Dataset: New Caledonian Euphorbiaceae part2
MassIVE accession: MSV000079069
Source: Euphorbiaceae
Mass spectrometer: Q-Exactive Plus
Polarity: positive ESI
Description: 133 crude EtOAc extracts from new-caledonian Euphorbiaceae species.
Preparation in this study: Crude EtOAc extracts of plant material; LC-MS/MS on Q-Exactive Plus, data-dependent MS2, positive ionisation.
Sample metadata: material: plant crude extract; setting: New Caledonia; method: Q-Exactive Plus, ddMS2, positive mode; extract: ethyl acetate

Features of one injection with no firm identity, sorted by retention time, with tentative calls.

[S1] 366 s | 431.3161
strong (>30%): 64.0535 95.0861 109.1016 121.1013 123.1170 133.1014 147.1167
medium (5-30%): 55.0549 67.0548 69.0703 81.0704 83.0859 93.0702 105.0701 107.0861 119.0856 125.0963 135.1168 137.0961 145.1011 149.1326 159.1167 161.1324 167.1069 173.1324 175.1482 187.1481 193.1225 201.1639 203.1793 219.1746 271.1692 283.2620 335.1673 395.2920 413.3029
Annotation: Low-mass fragments fit 173.1324 C13H17+, 145.1011 C11H13+, 137.0961 C9H13O+, 125.0963 C8H13O+, 119.0856 C9H11+, 109.1016 C8H13+, 107.0861 C8H11+, 105.0701 C8H9+, 95.0861 C7H11+, 93.0702 C7H9+, 83.0859 C6H11+, 81.0704 C6H9+, 69.0703 C5H9+, 67.0548 C5H7+, 55.0549 C4H7+.

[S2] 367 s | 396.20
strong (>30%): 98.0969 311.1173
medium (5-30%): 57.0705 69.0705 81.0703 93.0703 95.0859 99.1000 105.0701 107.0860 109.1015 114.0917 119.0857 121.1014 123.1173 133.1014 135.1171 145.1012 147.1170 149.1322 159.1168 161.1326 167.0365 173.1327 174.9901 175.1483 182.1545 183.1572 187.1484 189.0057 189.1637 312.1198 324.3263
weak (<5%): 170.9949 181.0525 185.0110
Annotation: Low-mass fragments fit 173.1327 C13H17+, 145.1012 C11H13+, 119.0857 C9H11+, 114.0917 C6H12NO+, 109.1015 C8H13+, 107.0860 C8H11+, 105.0701 C8H9+, 98.0969 C6H12N+, 95.0859 C7H11+, 93.0703 C7H9+, 81.0703 C6H9+, 69.0705 C5H9+, 57.0705 C4H9+.

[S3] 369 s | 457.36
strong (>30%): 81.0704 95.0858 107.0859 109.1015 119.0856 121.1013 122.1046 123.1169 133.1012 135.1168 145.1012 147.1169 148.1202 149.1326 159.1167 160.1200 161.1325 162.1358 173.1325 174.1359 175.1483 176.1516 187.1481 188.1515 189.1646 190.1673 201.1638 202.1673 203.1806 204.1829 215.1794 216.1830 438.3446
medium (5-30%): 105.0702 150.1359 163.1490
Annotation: Low-mass fragments fit 173.1325 C13H17+, 163.1490 C12H19+, 145.1012 C11H13+, 119.0856 C9H11+, 109.1015 C8H13+, 107.0859 C8H11+, 105.0702 C8H9+, 95.0858 C7H11+, 81.0704 C6H9+.

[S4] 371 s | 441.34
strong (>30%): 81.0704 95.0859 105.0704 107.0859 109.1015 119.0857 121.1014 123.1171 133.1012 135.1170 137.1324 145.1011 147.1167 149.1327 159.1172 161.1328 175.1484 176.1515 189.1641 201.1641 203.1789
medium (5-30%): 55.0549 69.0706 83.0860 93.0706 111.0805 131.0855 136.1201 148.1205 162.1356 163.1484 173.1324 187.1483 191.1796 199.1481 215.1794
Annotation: Low-mass fragments fit 173.1324 C13H17+, 163.1484 C12H19+, 145.1011 C11H13+, 137.1324 C10H17+, 131.0855 C10H11+, 119.0857 C9H11+, 111.0805 C7H11O+, 109.1015 C8H13+, 107.0859 C8H11+, 105.0704 C8H9+, 95.0859 C7H11+, 93.0706 C7H9+, 83.0860 C6H11+, 81.0704 C6H9+, 69.0706 C5H9+, 55.0549 C4H7+.

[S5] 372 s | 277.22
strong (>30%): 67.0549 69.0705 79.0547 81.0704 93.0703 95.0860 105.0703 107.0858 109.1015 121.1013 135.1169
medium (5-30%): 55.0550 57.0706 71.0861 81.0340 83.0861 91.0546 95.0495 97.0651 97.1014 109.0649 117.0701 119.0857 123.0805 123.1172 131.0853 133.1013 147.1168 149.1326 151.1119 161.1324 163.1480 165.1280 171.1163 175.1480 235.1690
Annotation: Low-mass fragments fit 71.0861 C5H11+, 69.0705 C5H9+, 67.0549 C5H7+.

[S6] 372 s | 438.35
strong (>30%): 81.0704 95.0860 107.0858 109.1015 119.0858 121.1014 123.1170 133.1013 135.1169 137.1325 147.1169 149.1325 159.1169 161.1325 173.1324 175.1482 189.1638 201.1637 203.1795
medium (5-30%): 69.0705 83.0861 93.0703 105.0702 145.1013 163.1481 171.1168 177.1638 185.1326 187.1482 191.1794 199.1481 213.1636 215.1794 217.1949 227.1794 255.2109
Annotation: Low-mass fragments fit 173.1324 C13H17+, 171.1168 C13H15+, 163.1481 C12H19+, 145.1013 C11H13+, 137.1325 C10H17+, 119.0858 C9H11+, 109.1015 C8H13+, 107.0858 C8H11+, 105.0702 C8H9+, 95.0860 C7H11+, 93.0703 C7H9+, 83.0861 C6H11+, 81.0704 C6H9+, 69.0705 C5H9+.

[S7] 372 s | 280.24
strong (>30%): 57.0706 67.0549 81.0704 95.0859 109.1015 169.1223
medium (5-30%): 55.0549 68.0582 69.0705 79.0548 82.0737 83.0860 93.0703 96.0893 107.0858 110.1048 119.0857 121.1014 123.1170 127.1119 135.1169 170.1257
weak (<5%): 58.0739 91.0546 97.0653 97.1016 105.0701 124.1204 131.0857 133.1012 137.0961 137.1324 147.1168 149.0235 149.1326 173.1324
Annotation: Low-mass fragments fit 127.1119 C8H15O+, 119.0857 C9H11+, 109.1015 C8H13+, 107.0858 C8H11+, 95.0859 C7H11+, 93.0703 C7H9+, 83.0860 C6H11+, 81.0704 C6H9+, 79.0548 C6H7+, 69.0705 C5H9+, 67.0549 C5H7+, 55.0549 C4H7+.

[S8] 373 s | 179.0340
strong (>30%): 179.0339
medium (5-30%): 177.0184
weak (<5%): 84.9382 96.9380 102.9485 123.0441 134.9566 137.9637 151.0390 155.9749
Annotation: Unassigned.
